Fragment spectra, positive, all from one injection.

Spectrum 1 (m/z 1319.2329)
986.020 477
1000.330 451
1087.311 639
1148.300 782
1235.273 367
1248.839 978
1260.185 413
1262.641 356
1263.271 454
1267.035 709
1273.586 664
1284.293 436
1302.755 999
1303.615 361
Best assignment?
Ion formula probably C90H160NO4+. Another ion of the same compound would help confirm this. It comes off at 29.3 min.

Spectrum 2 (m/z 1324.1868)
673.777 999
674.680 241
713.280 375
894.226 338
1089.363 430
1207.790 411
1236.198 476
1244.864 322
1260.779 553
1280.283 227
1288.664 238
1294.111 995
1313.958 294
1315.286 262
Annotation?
Ion formula probably C90H156NaO4+. Another ion of the same compound would help confirm this. It comes off at 29.3 min.

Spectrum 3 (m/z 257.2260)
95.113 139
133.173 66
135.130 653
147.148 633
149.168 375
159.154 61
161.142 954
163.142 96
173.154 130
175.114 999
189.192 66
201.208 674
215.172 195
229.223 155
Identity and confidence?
The ion is C19H29+. A better scan would help confirm this. Some main peaks are unassigned, so the spectrum may be mixed. It comes off at 29.3 min.

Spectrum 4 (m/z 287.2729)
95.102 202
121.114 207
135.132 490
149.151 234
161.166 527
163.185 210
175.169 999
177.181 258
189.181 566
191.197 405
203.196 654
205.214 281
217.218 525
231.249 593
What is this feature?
The ion is C21H35+. A better scan would help confirm this. Some main peaks are unassigned, so the spectrum may be mixed. It comes off at 29.4 min.

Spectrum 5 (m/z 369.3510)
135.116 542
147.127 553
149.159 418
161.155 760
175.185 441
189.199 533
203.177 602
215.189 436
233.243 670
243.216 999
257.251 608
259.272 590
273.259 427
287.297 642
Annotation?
Ion formula probably C27H45+. A better scan would help confirm this. Some main peaks are unassigned, so the spectrum may be mixed. It comes off at 29.4 min.

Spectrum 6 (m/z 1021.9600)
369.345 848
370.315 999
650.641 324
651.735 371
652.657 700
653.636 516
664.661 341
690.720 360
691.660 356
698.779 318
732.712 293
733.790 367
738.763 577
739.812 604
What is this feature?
Ion formula probably C72H123O2+. The selected precursor is its M+2 isotope peak. It comes off at 29.4 min.

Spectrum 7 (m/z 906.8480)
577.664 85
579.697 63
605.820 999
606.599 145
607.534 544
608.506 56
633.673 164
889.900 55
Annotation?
Ion formula probably C57H112NO6+. It comes off at 29.5 min.

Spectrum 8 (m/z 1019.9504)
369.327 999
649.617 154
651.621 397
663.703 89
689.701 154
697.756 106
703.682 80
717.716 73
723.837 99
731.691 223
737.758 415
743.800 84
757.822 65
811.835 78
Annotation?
Ion formula probably C72H123O2+. A better scan would help confirm this. Some main peaks are unassigned, so the spectrum may be mixed. It comes off at 29.5 min.

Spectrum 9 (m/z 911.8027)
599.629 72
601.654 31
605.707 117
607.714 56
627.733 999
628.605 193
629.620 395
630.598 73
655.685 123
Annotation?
The ion is C57H108NaO6+. A better scan would help confirm this. It comes off at 29.5 min.

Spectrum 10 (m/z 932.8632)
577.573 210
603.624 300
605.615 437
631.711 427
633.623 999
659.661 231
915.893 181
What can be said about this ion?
Ion formula probably C59H114NO6+. A better scan would help confirm this. It comes off at 29.5 min.

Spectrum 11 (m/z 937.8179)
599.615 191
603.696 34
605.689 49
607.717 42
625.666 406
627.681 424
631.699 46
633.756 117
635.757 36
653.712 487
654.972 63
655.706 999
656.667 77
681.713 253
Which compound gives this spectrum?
The ion is C59H110NaO6+. A better scan would help confirm this. It comes off at 29.5 min.

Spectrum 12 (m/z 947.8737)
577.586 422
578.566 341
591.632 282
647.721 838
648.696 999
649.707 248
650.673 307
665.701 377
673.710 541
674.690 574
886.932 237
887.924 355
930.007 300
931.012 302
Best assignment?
Ion formula probably C59H115N2O6+. Another ion of the same compound would help confirm this. It comes off at 29.6 min.

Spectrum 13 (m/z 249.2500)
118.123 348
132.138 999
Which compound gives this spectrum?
No confident formula. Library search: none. It comes off at 29.8 min.

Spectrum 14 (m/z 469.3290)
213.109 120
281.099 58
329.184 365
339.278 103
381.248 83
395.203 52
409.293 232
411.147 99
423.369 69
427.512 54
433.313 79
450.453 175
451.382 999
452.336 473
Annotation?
Ion formula probably C28H46NaO4+. Another ion of the same compound would help confirm this. It comes off at 29.9 min.

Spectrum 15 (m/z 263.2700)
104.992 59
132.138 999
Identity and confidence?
Ion formula probably C14H35N2O2+. It comes off at 29.9 min.
Assigned peaks: 132.138 C7H18NO+

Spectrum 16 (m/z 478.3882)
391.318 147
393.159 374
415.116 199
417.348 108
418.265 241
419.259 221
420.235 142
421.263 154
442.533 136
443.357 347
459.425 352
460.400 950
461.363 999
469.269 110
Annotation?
Ion formula probably C29H52NO4+. It comes off at 30.0 min.

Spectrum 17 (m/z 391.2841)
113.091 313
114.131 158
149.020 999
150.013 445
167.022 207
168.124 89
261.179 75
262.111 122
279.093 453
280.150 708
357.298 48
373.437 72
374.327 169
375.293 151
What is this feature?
Ion formula probably C24H39O4+. Some main peaks are unassigned, so the spectrum may be mixed. It comes off at 30.4 min.

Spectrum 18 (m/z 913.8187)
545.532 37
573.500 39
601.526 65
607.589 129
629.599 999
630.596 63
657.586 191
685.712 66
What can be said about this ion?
The ion is C57H110NaO6+. A better scan would help confirm this. It comes off at 30.5 min.

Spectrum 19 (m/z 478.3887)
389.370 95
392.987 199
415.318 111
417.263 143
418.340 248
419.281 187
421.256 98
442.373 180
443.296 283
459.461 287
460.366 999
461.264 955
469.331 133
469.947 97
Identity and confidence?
Ion formula probably C29H52NO4+. A better scan would help confirm this. Some main peaks are unassigned, so the spectrum may be mixed. It comes off at 30.6 min.

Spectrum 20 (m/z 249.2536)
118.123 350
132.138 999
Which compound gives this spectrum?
Low-mass fragments fit 132.138 C7H18NO+, 118.123 C6H16NO+. No confident formula. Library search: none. It comes off at 30.6 min.

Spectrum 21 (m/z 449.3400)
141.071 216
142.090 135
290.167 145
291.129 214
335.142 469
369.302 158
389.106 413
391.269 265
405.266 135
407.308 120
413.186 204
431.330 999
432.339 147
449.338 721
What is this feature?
Mass differences fit H2O to 431.330. No confident formula. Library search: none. It comes off at 30.7 min.

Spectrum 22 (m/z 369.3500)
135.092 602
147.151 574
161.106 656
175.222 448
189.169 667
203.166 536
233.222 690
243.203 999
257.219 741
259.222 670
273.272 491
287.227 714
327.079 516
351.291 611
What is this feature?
The ion is C27H45+. A better scan would help confirm this. Some main peaks are unassigned, so the spectrum may be mixed. It comes off at 30.8 min.

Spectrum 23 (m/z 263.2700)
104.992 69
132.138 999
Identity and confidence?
Ion formula probably C14H35N2O2+. It comes off at 30.9 min.
Assigned peaks: 132.138 C7H18NO+

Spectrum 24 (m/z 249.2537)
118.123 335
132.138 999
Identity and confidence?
Low-mass fragments fit 132.138 C7H18NO+, 118.123 C6H16NO+. No confident formula. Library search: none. It comes off at 31.1 min.

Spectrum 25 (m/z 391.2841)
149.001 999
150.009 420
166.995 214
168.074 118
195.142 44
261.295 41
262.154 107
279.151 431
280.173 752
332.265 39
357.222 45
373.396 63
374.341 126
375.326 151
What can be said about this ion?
The ion is C24H39O4+. A better scan would help confirm this. Some main peaks are unassigned, so the spectrum may be mixed. It comes off at 31.1 min.

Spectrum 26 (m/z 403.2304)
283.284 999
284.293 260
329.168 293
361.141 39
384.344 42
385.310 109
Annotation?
Ion formula probably C20H35O8+. A better scan would help confirm this. Some main peaks are unassigned, so the spectrum may be mixed. It comes off at 31.2 min.

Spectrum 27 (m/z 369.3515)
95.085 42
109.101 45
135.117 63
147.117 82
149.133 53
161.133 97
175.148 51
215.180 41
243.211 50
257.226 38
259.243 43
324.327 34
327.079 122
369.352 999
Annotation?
Tentatively Cholesterol, CC(C)CCCC(C)C1CCC2C3CC=C4CC(O)CCC4(C)C3CCC12C (C27H46O, [M+H-H2O]+). It comes off at 31.2 min.
Assigned peaks: 95.085 C7H11+ | 109.101 C8H13+ | 135.117 C10H15+ | 147.117 C11H15+ | 149.133 C11H17+ | 161.133 C12H17+ | 175.148 C13H19+ | 215.180 C16H23+ | 243.211 C18H27+ | 257.226 C19H29+ | 259.243 C19H31+ | 369.352 C27H45+ (precursor)
Possible structures for C27H46O [M+H-H2O]+ (probability): Cholesterol, CC(C)CCCC(C)C1CCC2C3CC=C4CC(O)CCC4(C)C3CCC12C 0.60 | other 0.40

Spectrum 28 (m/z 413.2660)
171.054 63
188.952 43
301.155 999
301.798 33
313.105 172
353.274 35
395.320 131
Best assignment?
Ion formula probably C24H38NaO4+. A better scan would help confirm this. Some main peaks are unassigned, so the spectrum may be mixed. It comes off at 31.3 min.

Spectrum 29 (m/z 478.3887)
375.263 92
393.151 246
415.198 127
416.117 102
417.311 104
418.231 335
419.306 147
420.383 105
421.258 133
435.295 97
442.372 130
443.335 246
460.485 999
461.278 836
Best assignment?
Ion formula probably C29H52NO4+. A better scan would help confirm this. Some main peaks are unassigned, so the spectrum may be mixed. It comes off at 31.4 min.

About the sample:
Sample origin: Homo sapiens
MS platform: LTQ Velos ETD
Study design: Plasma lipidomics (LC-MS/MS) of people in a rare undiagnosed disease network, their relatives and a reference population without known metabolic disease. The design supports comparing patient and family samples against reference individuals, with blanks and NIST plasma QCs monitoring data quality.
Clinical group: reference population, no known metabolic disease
Method: LC-MS/MS lipidomics positive mode
Material: blood plasma
Dataset: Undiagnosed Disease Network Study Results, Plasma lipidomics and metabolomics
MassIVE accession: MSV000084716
